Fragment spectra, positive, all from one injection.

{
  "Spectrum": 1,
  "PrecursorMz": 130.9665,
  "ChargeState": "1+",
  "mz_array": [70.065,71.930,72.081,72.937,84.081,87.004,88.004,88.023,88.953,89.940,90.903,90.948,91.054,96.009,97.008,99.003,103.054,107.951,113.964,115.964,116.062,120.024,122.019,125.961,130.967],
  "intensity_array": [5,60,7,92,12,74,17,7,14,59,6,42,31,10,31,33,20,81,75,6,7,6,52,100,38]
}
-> Reads as iron adduct ion (FeC2H5NO2+). RT 3.0 min.

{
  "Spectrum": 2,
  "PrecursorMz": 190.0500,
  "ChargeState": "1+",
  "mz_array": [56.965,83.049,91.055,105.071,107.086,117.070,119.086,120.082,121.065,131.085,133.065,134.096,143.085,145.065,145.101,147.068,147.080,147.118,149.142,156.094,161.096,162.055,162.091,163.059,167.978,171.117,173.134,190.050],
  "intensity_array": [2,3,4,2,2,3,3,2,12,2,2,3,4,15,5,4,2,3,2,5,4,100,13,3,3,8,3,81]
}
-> C10H8NO3+; most likely C10H7NO3 as [M+H]+. No structure assigned. This scan alone may not settle the call. RT 3.1 min.
Structure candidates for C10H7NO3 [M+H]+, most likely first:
- 32% Kynurenic acid, O=C(O)c1cc(=O)c2ccccc2[nH]1
- 5% 8-hydroxy-2-quinolinecarboxylic acid, O=C(O)c1ccc2cccc(O)c2n1
- 3% oxepino[4,5-b]pyridine-3-carboxylic acid, O=C(O)c1cnc2c(c1)C=COC=C2
- 60% something else
Peak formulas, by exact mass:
- 190.050 precursor
- 162.055 C9H8NO2+
- 91.055 C7H7+

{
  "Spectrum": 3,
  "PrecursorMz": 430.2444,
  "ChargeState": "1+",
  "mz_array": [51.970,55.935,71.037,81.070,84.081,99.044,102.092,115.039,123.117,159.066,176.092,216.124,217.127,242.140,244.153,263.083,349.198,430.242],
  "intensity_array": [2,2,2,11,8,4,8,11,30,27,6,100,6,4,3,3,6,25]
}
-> Likely COC(=O)CCC(=O)OCCN1C(C)(C)CC(OC(=O)CCC(=O)OC)CC1(C)C (C21H35NO8, [M+H]+). RT 3.1 min.
Structure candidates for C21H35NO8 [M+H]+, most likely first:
- 78% COC(=O)CCC(=O)OCCN1C(C)(C)CC(OC(=O)CCC(=O)OC)CC1(C)C
- 22% something else
Peak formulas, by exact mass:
- 430.242 precursor
- 216.124 C10H18NO4+
- 176.092 C7H14NO4+
- 159.066 C7H11O4+
- 123.117 C9H15+
- 115.039 C5H7O3+
- 102.092 C5H12NO+
- 99.044 C5H7O2+
- 84.081 C5H10N+ tetrahydropyridinium (piperidine type)
- 81.070 C6H9+

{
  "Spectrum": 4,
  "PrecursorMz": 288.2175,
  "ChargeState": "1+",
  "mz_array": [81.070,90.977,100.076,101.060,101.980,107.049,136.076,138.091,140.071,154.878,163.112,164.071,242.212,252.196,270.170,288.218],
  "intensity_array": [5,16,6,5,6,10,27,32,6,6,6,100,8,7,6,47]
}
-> Tentative composition C15H30NO4+. RT 3.1 min.

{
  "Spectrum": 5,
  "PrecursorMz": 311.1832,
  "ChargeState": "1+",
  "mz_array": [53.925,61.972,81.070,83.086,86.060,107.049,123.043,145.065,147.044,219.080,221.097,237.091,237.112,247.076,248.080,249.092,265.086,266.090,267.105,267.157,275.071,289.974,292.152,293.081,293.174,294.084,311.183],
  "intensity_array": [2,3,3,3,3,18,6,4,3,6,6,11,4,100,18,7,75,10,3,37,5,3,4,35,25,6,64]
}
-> Tentative composition C15H28NaO5+. This scan alone may not settle the call. Much of the strong signal is not assigned to this ion. RT 3.1 min.

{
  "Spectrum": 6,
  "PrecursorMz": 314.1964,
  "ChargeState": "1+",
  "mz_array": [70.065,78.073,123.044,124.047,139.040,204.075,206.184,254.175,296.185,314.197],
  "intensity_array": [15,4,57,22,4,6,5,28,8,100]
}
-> Tentative composition C16H28NO5+. This scan alone may not settle the call. RT 3.1 min.
Peak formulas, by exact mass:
- 314.197 precursor
- 254.175 C14H24NO3+
- 139.040 C7H7O3+
- 123.044 C7H7O2+
- 70.065 C4H8N+

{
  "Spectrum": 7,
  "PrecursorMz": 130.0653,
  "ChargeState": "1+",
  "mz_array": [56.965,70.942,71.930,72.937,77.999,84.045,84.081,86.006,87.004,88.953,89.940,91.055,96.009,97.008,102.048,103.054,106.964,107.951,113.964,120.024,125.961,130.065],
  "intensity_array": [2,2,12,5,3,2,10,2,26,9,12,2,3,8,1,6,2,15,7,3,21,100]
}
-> Tentative composition C9H8N+. RT 3.1 min.

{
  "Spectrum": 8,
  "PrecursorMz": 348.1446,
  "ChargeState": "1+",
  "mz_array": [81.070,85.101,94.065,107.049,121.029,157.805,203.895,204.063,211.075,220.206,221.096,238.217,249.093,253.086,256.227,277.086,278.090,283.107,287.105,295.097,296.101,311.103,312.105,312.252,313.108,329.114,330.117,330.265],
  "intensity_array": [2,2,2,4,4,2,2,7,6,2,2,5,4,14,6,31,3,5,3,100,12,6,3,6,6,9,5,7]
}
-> C18H22NO6+; most likely C18H18O6 as [M+NH4]+. No structure assigned. RT 3.2 min.
Structure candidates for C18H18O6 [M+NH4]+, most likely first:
- 12% O=C(O)CCc1ccc(O)c(-c2cc(CCC(=O)O)ccc2O)c1
- 88% something else
Peak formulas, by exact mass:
- 313.108 C18H17O5+
- 295.097 C18H15O4+
- 277.086 C18H13O3+
- 253.086 C16H13O3+
- 211.075 C14H11O2+

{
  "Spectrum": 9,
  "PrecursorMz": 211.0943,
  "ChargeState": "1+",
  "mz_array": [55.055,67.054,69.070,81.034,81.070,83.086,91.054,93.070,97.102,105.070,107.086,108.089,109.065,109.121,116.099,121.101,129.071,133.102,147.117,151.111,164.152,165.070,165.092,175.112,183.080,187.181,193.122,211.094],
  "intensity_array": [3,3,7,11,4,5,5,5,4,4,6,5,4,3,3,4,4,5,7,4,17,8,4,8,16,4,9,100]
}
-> Tentative composition C9H16NaO4+. This scan alone may not settle the call. RT 3.2 min.

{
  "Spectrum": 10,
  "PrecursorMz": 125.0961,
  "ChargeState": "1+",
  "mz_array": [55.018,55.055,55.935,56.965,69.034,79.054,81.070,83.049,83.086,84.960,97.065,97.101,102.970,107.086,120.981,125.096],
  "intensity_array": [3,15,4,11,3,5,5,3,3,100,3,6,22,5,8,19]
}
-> C8H13O+; most likely C8H12O as [M+H]+. No structure assigned. Much of the strong signal is not assigned to this ion. RT 3.2 min.

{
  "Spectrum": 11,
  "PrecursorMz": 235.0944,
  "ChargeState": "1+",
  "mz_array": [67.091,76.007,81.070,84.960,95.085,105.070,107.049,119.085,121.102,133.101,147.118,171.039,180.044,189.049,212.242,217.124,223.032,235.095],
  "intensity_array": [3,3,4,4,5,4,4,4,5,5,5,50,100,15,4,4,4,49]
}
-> Tentative composition C11H16NaO4+. This ion alone may not settle the call. Much of the strong signal is not assigned to this ion. RT 3.2 min.

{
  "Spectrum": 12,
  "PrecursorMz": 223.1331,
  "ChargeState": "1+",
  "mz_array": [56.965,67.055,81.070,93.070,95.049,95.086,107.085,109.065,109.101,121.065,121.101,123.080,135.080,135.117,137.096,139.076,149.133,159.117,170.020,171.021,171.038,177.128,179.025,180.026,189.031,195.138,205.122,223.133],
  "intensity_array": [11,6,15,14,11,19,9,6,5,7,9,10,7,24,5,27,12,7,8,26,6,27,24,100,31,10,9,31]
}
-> Ion formula C13H19O3+; adduct and structure open. RT 3.2 min.

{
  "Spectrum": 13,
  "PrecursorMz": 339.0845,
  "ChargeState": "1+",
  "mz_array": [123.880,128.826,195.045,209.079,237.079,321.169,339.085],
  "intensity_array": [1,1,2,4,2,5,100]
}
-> Tentative composition C17H16NaO6+. This scan alone may not settle the call. RT 3.2 min.

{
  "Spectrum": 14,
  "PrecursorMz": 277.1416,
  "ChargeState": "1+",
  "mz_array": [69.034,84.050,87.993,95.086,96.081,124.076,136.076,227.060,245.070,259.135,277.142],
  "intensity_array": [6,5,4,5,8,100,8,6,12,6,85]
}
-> By mass alone: 124.076 C7H10NO+, 96.081 C6H10N+, 95.086 C7H11+, 69.034 C4H5O+. RT 3.2 min.

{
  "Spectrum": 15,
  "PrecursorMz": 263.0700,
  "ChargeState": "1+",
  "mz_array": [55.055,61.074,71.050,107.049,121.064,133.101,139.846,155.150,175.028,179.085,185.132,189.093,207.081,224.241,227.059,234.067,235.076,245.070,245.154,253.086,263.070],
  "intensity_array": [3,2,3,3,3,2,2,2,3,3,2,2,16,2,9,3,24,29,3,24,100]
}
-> Tentative composition C17H11O3+. This scan alone may not settle the call. RT 3.2 min.

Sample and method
Sample origin: Ceratotherium simum simum (southern white rhinoceros)
MS platform: Q Exactive
Sample: method: C18 reverse phase, positive ESI, Q Exactive; sex: female; latitude and longitude as deposited: 32.88 N, 117.23 W; health: healthy; setting: zoo; material: feces; extract: methanol-water (1:1)
Study: SD Zoo - Rhino fecal samples 2019
